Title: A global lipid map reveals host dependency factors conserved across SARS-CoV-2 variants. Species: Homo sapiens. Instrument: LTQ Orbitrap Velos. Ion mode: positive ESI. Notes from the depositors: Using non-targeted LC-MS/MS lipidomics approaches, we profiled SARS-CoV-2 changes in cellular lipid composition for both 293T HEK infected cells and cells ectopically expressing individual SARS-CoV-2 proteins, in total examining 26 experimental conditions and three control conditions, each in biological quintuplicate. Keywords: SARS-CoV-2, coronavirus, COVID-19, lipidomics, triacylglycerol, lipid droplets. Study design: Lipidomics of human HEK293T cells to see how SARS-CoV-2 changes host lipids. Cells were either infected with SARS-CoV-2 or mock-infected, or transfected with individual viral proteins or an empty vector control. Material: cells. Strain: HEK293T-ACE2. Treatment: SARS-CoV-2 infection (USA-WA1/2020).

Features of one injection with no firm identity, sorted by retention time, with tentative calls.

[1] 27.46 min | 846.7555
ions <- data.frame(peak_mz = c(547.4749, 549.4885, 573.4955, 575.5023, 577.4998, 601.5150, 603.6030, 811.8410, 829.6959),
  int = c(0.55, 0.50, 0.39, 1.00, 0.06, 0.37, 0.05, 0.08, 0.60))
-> Ion formula C53H100NO6+; adduct and structure open.

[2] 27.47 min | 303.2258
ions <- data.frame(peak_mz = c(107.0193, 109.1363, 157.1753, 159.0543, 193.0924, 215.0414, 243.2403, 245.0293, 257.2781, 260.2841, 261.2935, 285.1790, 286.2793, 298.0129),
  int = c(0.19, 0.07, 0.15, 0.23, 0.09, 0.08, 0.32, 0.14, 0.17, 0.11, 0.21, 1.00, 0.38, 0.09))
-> Tentative composition C13H32N2NaO4+. This ion alone may not settle the call. Much of the strong signal is not assigned to this ion.

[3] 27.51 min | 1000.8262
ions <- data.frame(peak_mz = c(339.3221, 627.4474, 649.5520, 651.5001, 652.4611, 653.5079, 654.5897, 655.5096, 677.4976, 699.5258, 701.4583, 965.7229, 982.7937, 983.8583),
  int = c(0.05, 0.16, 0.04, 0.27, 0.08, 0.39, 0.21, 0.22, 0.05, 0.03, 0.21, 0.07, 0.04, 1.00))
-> Tentative composition C65H108NO6+. What was isolated is the M+2 isotope of that ion.

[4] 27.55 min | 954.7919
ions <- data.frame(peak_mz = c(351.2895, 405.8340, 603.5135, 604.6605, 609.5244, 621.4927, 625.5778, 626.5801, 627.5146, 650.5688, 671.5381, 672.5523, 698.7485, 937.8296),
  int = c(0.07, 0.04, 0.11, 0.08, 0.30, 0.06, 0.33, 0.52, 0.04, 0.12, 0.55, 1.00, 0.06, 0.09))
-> Tentative composition C63H104NO5+. This ion alone may not settle the call.

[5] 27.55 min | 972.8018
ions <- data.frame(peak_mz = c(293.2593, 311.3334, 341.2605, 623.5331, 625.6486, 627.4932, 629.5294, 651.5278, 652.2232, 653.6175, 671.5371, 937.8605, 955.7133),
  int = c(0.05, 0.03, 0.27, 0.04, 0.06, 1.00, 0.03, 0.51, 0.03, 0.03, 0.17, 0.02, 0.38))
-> Tentative composition C63H106NO6+.

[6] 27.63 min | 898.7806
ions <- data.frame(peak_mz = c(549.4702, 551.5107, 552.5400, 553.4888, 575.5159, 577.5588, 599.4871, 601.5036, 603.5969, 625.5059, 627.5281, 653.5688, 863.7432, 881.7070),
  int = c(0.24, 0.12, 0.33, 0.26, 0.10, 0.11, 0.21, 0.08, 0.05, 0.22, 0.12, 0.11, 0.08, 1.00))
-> Tentative composition C57H102NO6+. What was isolated is the M+2 isotope of that ion.

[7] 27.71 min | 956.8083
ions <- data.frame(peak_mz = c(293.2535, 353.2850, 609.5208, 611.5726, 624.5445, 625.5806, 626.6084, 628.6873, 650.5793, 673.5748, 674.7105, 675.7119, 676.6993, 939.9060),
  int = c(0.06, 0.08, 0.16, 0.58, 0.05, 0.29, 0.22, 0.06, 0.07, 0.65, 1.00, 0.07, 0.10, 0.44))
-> Tentative composition C63H106NO5+. This ion alone may not settle the call.

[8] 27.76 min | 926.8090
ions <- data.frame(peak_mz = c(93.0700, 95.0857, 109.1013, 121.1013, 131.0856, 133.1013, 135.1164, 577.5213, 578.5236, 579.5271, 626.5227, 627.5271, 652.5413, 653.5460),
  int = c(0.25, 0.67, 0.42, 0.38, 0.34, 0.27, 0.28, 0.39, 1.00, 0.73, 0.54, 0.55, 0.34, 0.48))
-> Ion formula C59H106NO6+; adduct and structure open. What was isolated is the M+2 isotope of that ion. (p = 0.91)

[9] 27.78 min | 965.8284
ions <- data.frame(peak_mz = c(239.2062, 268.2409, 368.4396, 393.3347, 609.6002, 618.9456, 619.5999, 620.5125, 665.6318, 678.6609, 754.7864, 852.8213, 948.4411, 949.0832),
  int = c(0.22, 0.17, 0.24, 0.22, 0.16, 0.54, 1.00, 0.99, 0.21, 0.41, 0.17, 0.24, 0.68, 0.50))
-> Tentative composition C61H109N2O6+. This ion alone may not settle the call.

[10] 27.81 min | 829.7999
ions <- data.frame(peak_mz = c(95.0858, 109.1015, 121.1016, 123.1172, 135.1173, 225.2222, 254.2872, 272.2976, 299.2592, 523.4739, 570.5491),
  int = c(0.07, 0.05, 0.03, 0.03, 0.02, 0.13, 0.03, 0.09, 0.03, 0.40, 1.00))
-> Small ions: 109.1015 C8H13+, 95.0858 C7H11+. No formula scored well. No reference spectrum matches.

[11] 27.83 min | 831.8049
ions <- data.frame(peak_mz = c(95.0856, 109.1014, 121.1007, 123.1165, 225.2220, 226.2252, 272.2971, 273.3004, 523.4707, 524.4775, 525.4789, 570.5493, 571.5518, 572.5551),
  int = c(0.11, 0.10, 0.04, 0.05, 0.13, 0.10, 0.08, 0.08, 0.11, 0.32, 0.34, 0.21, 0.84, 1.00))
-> Small ions: 109.1014 C8H13+, 95.0856 C7H11+. No formula scored well. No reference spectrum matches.

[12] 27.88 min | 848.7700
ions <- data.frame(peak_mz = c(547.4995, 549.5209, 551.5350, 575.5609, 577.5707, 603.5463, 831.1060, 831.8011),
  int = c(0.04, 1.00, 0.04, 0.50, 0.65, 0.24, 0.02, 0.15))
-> Tentative composition C53H102NO6+. This scan alone may not settle the call.

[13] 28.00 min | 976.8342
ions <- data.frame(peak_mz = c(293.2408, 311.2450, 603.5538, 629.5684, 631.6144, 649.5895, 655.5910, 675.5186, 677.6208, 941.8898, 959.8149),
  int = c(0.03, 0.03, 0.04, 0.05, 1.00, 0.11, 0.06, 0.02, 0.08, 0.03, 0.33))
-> Tentative composition C63H110NO6+. This scan alone may not settle the call.

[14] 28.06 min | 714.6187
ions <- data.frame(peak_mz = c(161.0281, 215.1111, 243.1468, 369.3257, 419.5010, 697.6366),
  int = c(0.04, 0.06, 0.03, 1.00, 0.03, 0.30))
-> Tentative composition C49H80NO2+. This scan alone may not settle the call. Much of the strong signal is not assigned to this ion.

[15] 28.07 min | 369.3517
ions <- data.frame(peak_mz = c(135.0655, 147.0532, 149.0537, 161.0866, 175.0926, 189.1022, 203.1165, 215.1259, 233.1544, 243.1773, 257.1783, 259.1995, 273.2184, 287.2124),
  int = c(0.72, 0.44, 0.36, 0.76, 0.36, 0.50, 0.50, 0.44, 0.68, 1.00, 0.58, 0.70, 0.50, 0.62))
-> Ion formula C27H45+; adduct and structure open. This scan alone may not settle the call. Much of the strong signal is not assigned to this ion.

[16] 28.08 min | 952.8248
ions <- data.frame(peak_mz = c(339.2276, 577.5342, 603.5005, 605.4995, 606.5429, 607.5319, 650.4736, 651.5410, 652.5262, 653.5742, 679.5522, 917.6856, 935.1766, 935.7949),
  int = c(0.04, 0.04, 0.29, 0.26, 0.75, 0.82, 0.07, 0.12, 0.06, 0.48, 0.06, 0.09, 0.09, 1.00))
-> Tentative composition C61H108NO6+. What was isolated is the M+2 isotope of that ion. (p = 0.66)

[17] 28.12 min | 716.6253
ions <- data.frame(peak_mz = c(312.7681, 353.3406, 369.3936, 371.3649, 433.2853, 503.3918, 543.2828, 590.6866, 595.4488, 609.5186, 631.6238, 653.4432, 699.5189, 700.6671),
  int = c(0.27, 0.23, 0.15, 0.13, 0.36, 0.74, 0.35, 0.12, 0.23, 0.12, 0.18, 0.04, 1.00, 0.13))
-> Tentative composition C49H80NO2+. What was isolated is the M+2 isotope of that ion.

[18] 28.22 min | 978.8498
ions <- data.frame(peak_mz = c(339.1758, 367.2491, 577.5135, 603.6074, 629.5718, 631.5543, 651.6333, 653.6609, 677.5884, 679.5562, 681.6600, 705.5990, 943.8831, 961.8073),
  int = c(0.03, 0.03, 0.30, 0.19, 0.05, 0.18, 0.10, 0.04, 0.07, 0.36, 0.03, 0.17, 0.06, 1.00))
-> Ion formula C63H112NO6+; adduct and structure open.

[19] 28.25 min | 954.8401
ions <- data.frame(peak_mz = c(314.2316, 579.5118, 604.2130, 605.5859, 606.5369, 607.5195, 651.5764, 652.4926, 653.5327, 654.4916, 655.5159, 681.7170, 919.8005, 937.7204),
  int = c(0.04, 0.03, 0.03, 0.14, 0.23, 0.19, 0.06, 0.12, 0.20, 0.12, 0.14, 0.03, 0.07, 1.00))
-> Tentative composition C61H110NO6+. What was isolated is the M+2 isotope of that ion.

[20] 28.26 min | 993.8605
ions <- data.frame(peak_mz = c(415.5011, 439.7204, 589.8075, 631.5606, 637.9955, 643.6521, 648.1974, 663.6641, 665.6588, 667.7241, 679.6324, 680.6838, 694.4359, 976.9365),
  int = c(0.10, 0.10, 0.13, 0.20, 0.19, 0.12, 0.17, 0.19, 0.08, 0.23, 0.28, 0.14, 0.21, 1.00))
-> Tentative composition C63H113N2O6+. This ion alone may not settle the call.

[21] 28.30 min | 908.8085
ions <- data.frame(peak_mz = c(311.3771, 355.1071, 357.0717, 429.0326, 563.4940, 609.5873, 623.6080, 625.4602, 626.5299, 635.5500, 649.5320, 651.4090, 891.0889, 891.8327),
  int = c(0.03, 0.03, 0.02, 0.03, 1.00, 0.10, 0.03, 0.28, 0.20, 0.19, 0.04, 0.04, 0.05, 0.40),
  ann = c(NA, NA, NA, NA, "C35H65NO4+•", "C42H75NO+•", NA, NA, "C41H70O4+•", "C39H73NO5+•", NA, NA, NA, NA))
-> Tentative composition C59H106NO5+. This scan alone may not settle the call. (p = 0.70)

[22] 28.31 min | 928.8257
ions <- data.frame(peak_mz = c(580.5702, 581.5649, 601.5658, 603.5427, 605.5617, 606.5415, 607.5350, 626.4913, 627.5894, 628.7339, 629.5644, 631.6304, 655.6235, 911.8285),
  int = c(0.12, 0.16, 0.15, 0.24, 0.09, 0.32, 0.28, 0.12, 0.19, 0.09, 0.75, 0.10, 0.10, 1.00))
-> Tentative composition C59H108NO6+. What was isolated is the M+2 isotope of that ion.

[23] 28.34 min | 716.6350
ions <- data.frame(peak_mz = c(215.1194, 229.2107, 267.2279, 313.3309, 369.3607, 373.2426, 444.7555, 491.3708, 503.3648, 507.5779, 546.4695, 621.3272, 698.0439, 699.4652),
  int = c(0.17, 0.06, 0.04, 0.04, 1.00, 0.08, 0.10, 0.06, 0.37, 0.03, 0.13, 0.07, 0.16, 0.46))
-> Tentative composition C49H82NO2+. This scan alone may not settle the call.

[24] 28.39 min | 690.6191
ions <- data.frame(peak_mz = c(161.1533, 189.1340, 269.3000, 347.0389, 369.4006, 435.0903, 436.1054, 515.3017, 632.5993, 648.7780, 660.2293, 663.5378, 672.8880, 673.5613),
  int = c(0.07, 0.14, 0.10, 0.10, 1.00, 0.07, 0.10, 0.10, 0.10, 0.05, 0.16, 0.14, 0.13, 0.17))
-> Tentative composition C47H80NO2+. This scan alone may not settle the call. Much of the strong signal is not assigned to this ion.

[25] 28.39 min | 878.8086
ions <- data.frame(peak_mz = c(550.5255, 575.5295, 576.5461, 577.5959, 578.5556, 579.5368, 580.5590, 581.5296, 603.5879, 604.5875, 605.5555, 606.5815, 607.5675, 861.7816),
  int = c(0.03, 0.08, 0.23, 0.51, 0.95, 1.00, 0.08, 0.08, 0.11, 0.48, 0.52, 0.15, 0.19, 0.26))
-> Tentative composition C55H106NO6+. What was isolated is the M+2 isotope of that ion.

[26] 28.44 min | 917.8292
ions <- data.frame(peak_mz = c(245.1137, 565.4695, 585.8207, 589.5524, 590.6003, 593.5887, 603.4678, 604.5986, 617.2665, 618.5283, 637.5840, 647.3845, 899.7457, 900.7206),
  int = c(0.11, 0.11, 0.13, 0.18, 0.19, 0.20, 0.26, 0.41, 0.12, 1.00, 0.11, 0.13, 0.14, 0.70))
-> Tentative composition C57H109N2O6+. This ion alone may not settle the call.

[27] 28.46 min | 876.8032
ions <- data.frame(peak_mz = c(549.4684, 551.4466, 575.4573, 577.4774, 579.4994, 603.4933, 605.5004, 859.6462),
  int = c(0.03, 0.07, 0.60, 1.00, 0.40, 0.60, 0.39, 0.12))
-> Tentative composition C55H106NO6+.

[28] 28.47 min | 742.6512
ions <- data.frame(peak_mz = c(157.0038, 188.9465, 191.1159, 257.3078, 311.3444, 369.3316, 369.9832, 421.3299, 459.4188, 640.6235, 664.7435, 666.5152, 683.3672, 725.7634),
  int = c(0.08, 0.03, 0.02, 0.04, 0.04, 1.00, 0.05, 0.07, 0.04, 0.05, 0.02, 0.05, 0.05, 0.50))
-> Tentative composition C51H84NO2+. This scan alone may not settle the call. Much of the strong signal is not assigned to this ion.

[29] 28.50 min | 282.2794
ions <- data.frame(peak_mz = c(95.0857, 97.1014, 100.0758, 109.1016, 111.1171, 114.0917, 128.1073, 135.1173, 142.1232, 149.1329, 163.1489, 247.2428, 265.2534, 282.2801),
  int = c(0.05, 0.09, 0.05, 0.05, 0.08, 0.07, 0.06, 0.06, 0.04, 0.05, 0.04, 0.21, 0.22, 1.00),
  ann = c("C7H11+ loss of C11H25NO", "C7H13+ loss of C11H23NO", "C5H10NO+ loss of C13H26", "C8H13+ loss of C10H23NO", "C8H15+ loss of C10H21NO", "C6H12NO+ loss of C12H24", "C7H14NO+ loss of C11H22", "C10H15+ loss of C8H21NO", "C8H16NO+ loss of C10H20", "C11H17+ loss of C7H19NO", NA, "C18H31+ loss of H2O + NH3", "C18H33O+ loss of NH3", "C18H36NO+ precursor"))
-> A weak lead: FA 18:1 amide, C18H35NO, [M+H]+. (p = 0.61)
